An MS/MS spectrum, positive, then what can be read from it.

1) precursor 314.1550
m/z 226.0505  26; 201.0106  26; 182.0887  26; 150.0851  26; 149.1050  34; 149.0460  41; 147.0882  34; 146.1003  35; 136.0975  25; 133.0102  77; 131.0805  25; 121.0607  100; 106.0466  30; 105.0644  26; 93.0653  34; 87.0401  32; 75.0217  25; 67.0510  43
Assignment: Fragments with one fitting formula: 105.0644 C3H9N2O2+. RT = 93 s

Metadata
Species: Antarctic bacteria
MS platform: Agilent QTOF
Preparation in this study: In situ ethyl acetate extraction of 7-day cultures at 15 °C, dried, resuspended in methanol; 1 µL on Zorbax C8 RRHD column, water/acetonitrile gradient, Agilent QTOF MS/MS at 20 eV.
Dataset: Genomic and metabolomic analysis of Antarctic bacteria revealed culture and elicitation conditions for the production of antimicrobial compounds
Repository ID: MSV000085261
